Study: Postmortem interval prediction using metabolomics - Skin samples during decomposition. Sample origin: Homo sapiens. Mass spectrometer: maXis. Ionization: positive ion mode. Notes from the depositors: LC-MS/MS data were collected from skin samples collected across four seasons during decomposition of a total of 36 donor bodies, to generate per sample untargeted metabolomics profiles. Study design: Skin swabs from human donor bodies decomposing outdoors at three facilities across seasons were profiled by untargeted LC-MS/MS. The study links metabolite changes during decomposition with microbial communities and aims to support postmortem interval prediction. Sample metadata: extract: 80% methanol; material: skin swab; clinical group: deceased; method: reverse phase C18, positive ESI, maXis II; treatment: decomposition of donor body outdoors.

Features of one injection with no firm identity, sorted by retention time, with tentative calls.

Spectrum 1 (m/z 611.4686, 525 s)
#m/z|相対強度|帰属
85.098|0.141|
163.079|0.173|
163.141|0.116|
173.124|0.101|
228.186|0.103|
239.169|0.125|
252.186|0.120|
277.170|0.160|
286.211|0.116|
327.276|0.150|
328.238|0.108|
365.320|0.124|C27H41+
421.354|0.103|
423.358|1.000|C30H47O+
424.302|0.152|
424.353|0.447|
424.390|0.333|
425.317|0.205|
451.314|0.108|
485.354|0.110|
609.465|0.230|
611.473|0.202|C39H63O5+ (precursor)
What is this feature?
Likely formula C39H62O5 ([M+H]+, ion C39H63O5+). Likely class: Prenol lipids. This scan alone may not settle the call.

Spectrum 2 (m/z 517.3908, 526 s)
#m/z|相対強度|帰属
124.084|0.080|
127.081|0.078|
133.092|0.101|
135.114|0.122|
150.139|0.113|
159.112|0.097|
161.099|0.110|
191.165|0.087|C10H23O3+
197.132|0.112|
211.141|0.119|
232.102|0.104|
233.116|1.000|
234.105|0.143|
235.122|0.306|
237.182|0.080|C13H26NaO2+
251.121|0.099|
262.135|0.071|
279.185|0.071|
441.353|0.078|
499.265|0.069|
514.376|0.090|
515.419|0.094|
Best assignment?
Likely formula C30H54O5 ([M+Na]+, ion C30H54NaO5+). This scan alone may not settle the call.

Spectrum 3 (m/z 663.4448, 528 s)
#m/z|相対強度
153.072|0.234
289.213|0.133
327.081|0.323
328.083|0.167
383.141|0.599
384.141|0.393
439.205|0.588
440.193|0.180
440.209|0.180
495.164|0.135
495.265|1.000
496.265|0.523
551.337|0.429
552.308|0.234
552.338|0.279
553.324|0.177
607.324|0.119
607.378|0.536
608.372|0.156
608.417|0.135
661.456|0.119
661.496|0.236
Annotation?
Best ion formula, uncertain: C42H64O4P+. This scan alone may not settle the call.

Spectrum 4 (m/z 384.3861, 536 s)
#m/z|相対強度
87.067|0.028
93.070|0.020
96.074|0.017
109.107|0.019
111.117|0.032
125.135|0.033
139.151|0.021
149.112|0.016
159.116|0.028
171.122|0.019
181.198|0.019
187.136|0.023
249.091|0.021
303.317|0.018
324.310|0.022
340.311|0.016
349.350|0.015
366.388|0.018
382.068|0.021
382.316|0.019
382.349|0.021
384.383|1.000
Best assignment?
Best ion formula, uncertain: C24H50NO2+. This scan alone may not settle the call.

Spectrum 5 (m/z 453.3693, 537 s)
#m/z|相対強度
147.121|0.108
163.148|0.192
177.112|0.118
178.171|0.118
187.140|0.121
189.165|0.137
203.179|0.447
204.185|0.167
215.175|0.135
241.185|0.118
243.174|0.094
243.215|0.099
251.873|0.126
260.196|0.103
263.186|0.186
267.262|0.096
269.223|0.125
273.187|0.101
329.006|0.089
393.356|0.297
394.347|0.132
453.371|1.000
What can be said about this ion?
Best ion formula, uncertain: C31H49O2+. This scan alone may not settle the call.

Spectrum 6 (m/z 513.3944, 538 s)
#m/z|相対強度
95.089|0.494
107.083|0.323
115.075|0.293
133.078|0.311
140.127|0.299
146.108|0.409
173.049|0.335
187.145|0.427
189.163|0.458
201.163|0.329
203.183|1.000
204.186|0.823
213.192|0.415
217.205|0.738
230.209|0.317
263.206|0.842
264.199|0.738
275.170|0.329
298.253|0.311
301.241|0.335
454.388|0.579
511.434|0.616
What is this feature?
Composition C33H53O4+; not identified further. This scan alone may not settle the call. Some main peaks are unassigned, so the spectrum may be mixed.

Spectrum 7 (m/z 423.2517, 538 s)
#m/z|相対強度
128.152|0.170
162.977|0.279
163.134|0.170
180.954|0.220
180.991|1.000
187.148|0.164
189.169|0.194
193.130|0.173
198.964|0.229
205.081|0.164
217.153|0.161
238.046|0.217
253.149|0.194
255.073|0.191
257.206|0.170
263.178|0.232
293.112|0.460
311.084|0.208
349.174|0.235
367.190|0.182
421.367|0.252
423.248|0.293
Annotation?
Best ion formula, uncertain: C20H40O7P+. Some main peaks are unassigned, so the spectrum may be mixed.

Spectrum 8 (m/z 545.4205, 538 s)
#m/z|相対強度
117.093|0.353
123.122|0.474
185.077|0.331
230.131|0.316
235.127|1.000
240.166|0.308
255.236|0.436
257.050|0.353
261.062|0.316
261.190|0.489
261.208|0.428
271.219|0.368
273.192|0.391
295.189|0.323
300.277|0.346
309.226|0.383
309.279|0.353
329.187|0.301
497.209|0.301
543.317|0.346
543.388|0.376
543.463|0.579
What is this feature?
Best ion formula, uncertain: C32H58NaO5+. This ion alone may not settle the call. Some main peaks are unassigned, so the spectrum may be mixed.

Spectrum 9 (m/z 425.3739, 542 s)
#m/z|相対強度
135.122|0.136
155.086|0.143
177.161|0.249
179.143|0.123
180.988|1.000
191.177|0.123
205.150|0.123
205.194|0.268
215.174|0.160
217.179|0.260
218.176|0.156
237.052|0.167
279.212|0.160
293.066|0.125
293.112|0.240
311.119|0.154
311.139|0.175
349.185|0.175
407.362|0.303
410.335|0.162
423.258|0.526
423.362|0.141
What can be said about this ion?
Best ion formula, uncertain: C30H49O+. This scan alone may not settle the call. Some main peaks are unassigned, so the spectrum may be mixed.

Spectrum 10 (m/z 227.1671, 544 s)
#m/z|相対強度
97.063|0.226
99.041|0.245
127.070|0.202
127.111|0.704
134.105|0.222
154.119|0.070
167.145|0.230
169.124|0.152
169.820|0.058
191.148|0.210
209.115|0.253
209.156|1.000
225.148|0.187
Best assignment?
Neutral losses: H2O to 209.156, 2 H2O to 191.148, C2H4O2 to 167.145.

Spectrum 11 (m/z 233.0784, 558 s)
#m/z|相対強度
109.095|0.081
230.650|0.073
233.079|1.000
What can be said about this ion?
Composition C11H14NaO4+; not identified further. This ion alone may not settle the call.

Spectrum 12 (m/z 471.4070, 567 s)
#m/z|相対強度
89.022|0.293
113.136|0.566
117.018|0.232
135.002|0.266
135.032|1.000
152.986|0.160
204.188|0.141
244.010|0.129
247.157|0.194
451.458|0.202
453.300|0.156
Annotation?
Best ion formula, uncertain: C28H55O5+. This ion alone may not settle the call. Some main peaks are unassigned, so the spectrum may be mixed.

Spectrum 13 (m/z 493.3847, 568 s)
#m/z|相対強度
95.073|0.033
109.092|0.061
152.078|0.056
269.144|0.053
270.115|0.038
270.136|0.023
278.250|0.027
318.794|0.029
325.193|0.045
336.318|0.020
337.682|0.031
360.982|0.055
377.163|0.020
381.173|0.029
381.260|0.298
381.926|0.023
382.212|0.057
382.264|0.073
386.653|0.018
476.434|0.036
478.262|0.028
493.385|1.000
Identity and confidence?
Best ion formula, uncertain: C28H54NaO5+. This scan alone may not settle the call.

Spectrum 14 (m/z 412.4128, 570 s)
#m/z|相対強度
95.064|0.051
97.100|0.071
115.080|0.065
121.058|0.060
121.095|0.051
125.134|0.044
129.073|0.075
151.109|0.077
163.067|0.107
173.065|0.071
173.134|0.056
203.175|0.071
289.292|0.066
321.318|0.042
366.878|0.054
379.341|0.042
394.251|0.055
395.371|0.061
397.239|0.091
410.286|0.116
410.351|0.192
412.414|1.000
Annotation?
Best ion formula, uncertain: C26H54NO2+. This scan alone may not settle the call.

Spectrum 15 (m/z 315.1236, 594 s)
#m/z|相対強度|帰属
149.014|0.127|
149.060|1.000|C9H9O2+ (piece *CCOC(=O)c1ccccc1)
189.177|0.120|
212.197|0.144|
240.002|0.144|
267.151|0.104|
313.232|0.294|
Best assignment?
Likely Diethylene glycol dibenzoate, O=C(OCCOCCOC(=O)c1ccccc1)c1ccccc1 (C18H18O5, [M+H]+). This scan alone may not settle the call.
Candidates for C18H18O5 [M+H]+, with the chance of each: Diethylene glycol dibenzoate, O=C(OCCOCCOC(=O)c1ccccc1)c1ccccc1: 0.71 | other: 0.29

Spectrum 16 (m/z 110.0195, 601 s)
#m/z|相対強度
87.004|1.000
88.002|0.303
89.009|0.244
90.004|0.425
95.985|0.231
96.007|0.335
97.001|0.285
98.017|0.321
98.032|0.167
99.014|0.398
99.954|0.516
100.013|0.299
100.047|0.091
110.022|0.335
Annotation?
Probably not a sample metabolite as such: magnesium adduct ion, MgC2H7O2Na+. This scan alone may not settle the call.
